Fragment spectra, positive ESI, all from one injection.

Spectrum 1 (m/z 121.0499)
strong (>30%): 121.051 [C5H5N4+ precursor]
medium (5-30%): 94.040 [C4H4N3+ (loss of HCN)] 56.964 67.029 [C3H3N2+ (loss of C2H2N2)]
weak (<5%): 95.042 88.023 53.021 84.960 61.006 68.014 107.074 81.059
[M+H]+ of C5H4N4; best candidate, uncertain: Purine, c1ncc2nc[nH]c2n1. Estimated probability 0.70. RT 132 s.
Structure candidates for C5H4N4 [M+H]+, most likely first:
  Purine, c1ncc2nc[nH]c2n1, p=70%
  2,4,7,8-tetrazabicyclo[4.2.1]nona-1(8),2,4,6(9)-tetraene, C1=NC=Nc2cc1[nH]n2, p=3%
  not listed, p=27%

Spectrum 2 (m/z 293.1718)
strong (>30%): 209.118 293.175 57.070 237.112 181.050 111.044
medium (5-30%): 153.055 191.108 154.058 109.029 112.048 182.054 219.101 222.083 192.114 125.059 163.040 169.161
Losses from the precursor: C4H8 to 237.112. Ranked ion formulas (unconfirmed): C17H25O4+, score 0.72. If right, neutral C17H24O4, [M+H]+. If C17H25O4+: assigned ions: 237.112 C13H17O4+, 209.118 C12H17O3+, 181.050 C9H9O4+, 153.055 C8H9O3+, 111.044 C6H7O2+, 109.029 C6H5O2+, 57.070 C4H9+. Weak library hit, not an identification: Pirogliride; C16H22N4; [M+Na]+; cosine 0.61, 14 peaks. RT 127 s.

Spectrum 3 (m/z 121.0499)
strong (>30%): 121.051 [C5H5N4+ precursor] 94.040 [C4H4N3+ (loss of HCN)]
medium (5-30%): 67.029 [C3H3N2+ (loss of C2H2N2)] 56.965
weak (<5%): 95.043 70.012 79.053 61.007 80.049 77.038 105.070 84.959 94.094 71.030 52.019 66.033
[M+H]+ of C5H4N4, probably Purine, c1ncc2nc[nH]c2n1. Estimated probability 0.70. RT 129 s.
Structure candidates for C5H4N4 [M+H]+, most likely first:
  Purine, c1ncc2nc[nH]c2n1, p=70%
  2,4,7,8-tetrazabicyclo[4.2.1]nona-1(8),2,4,6(9)-tetraene, C1=NC=Nc2cc1[nH]n2, p=3%
  not listed, p=27%

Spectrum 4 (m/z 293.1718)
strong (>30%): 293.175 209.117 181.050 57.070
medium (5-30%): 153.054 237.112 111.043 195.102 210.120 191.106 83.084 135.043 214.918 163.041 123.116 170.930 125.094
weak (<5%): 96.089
Losses from the precursor: C4H8 to 237.112. Ranked ion formulas (unconfirmed): C17H25O4+, score 0.72. If right, neutral C17H24O4, [M+H]+. If C17H25O4+: assigned ions: 237.112 C13H17O4+, 209.117 C12H17O3+, 195.102 C11H15O3+, 191.106 C12H15O2+, 181.050 C9H9O4+, 153.054 C8H9O3+, 135.043 C8H7O2+, 111.043 C6H7O2+, 57.070 C4H9+. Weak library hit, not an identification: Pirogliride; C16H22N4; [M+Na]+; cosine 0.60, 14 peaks. RT 131 s.

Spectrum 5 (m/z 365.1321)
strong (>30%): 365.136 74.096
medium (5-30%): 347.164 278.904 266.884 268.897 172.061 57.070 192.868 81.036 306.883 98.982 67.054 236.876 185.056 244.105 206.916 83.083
Ion formula probably C20H22NaO5+. This scan alone may not settle the call. RT 132 s.

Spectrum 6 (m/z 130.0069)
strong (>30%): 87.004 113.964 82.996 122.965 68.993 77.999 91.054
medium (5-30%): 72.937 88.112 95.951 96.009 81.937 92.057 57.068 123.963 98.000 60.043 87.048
Reads as iron adduct ion (FeC4H10O+). Estimated probability 0.97. RT 129 s.

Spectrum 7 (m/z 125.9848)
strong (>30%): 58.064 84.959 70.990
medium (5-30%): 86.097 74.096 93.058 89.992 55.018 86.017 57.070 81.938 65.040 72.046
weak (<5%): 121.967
No annotation. RT 124 s.

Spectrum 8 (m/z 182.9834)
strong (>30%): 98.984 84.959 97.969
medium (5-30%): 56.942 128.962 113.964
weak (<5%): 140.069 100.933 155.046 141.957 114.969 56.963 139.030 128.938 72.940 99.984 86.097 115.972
Reads as inorganic or metal-containing ion. Estimated probability 0.80. RT 124 s.

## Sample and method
Source: Streptomyces sp.
Strain: CBMAI 2043
Material: culture broth
Dataset: Endophytic Streptomyces sp. CBMAI 2043
Accession: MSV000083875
